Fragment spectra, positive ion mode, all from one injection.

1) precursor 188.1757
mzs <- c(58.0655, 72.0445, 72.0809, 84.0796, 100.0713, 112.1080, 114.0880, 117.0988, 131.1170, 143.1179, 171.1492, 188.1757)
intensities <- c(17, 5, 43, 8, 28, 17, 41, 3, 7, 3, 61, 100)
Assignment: Composition C9H22N3O+; not identified further. Another ion of the same compound would help confirm this. Retention 43 s.

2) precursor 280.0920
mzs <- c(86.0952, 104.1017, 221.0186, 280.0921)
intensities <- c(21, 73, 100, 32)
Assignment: Composition C8H20NNaO6P+; not identified further. Another ion of the same compound would help confirm this. Retention 44 s.

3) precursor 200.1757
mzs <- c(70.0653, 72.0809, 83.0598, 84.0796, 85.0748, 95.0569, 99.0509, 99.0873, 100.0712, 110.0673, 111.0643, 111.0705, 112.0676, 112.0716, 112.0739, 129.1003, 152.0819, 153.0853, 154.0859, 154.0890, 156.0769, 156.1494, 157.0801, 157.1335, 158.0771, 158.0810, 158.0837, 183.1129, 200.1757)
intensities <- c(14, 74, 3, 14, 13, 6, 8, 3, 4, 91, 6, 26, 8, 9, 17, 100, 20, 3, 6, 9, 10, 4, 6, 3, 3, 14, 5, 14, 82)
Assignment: Ion formula probably C10H22N3O+. This scan alone may not settle the call. Some main peaks are unassigned, so the spectrum may be mixed. Retention 44 s.

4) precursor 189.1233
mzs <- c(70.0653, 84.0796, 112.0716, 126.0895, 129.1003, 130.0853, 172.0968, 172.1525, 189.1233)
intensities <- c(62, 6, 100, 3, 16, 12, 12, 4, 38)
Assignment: Composition C8H17N2O3+; not identified further. This scan alone may not settle the call. Retention 45 s.

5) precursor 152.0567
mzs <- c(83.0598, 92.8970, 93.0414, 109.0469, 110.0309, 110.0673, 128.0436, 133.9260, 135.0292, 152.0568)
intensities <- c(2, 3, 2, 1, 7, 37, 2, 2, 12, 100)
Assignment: Composition C5H6N5O+; not identified further. Retention 46 s.

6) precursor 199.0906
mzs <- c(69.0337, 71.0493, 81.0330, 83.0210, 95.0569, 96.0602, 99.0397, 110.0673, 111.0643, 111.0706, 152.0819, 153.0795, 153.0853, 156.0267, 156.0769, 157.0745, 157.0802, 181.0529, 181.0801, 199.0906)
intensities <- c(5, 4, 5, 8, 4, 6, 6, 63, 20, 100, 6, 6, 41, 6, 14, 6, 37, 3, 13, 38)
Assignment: Composition C8H12N3O3+; not identified further. The selected precursor is its M+1 isotope peak. Retention 46 s.

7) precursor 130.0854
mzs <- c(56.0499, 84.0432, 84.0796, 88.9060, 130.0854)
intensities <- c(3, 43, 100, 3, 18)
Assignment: Losses from the precursor: CH2O2 to 84.0796, C2H6O to 84.0432. Retention 47 s.

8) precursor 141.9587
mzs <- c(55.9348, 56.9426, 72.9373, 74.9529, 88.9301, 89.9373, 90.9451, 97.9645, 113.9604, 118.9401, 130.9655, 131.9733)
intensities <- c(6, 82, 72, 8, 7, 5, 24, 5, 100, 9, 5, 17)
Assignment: Reads as inorganic or metal-containing ion. Retention 47 s.

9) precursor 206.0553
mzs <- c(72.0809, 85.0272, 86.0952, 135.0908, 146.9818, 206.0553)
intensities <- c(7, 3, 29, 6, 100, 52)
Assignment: Composition C5H14NNaO4P+; not identified further. Retention 47 s.

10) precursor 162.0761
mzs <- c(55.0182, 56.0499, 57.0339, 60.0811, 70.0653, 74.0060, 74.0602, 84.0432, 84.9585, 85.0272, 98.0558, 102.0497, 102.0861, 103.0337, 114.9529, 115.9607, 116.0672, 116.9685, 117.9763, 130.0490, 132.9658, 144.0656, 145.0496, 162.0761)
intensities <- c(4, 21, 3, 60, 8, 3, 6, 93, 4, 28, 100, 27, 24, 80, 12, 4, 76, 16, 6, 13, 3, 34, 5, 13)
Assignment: Composition C6H12NO4+; not identified further. This scan alone may not settle the call. Retention 47 s.

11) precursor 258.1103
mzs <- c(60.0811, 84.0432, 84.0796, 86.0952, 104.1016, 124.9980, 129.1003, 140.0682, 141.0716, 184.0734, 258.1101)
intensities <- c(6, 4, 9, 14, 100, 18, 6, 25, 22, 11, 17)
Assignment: Ion formula probably C8H21NO6P+. This spectrum alone may not be enough to confirm it. Some main peaks are unassigned, so the spectrum may be mixed. Retention 48 s.

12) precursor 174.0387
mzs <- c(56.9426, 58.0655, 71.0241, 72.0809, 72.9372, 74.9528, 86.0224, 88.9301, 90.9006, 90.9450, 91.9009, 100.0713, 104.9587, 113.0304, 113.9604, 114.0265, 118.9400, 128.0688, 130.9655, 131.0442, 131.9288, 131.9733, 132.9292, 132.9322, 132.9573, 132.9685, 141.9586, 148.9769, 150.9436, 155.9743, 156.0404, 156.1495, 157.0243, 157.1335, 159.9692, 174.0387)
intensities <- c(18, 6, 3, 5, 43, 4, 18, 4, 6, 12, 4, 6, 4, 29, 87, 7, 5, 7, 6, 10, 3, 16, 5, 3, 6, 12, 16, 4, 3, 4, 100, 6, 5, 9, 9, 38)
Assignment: Composition C5H5N5NaO+; not identified further. Another ion of the same compound would help confirm this. Some main peaks are unassigned, so the spectrum may be mixed. Retention 48 s.

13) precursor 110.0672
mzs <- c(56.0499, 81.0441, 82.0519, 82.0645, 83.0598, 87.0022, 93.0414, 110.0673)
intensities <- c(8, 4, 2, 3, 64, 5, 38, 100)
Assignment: Unassigned. Retention 50 s.

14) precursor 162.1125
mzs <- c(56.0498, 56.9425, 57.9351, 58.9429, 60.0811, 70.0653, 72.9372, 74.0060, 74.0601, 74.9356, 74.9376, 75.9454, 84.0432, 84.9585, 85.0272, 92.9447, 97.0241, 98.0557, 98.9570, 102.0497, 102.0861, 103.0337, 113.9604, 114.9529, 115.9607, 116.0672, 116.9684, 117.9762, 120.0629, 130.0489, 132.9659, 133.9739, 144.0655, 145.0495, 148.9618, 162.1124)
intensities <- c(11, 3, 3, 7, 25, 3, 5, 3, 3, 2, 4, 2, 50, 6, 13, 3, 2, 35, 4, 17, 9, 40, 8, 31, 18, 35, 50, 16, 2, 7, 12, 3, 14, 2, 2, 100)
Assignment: Composition C7H16NO3+; not identified further. Some main peaks are unassigned, so the spectrum may be mixed. Retention 50 s.

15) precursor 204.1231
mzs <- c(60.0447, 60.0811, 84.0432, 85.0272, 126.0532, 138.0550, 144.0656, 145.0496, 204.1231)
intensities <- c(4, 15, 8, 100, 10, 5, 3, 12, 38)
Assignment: [M]+ of C9H18NO4; a weak lead is Acetylcarnitine, CC(=O)OC(CC(=O)O)C[N+](C)(C)C or something close to it. Likely class: Fatty Acyls. Retention 51 s.
Assigned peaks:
60.0811 C3H10N+ loss of C6H8O4
84.0432 C4H6NO+ loss of C5H12O3
85.0272 C4H5O2+ loss of C5H13NO2
126.0532 C6H8NO2+ loss of C3H10O2
204.1231 C9H18NO4+ (precursor)
Possible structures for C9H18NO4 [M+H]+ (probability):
Acetylcarnitine, CC(=O)OC(CC(=O)O)C[N+](C)(C)C: 30%
something else: 70%

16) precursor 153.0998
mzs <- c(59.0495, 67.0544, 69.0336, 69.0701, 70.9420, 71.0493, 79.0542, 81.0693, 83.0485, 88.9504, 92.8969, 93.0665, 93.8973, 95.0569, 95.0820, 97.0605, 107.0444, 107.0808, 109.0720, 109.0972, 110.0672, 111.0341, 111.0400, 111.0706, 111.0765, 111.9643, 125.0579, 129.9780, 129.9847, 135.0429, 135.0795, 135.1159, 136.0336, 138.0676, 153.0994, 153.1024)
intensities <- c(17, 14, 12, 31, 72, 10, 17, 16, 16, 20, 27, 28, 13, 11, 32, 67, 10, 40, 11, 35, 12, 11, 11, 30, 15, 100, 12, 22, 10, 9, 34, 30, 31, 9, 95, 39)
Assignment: Ion formula probably C6H14N2NaO+. Another ion of the same compound would help confirm this. Retention 51 s.

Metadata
Organism: Caenorhabditis elegans
Instrument: Q Exactive HF
This injection: genotype: cest-33 mutant; material: worm body (endo-metabolome); method: positive ion mode
Data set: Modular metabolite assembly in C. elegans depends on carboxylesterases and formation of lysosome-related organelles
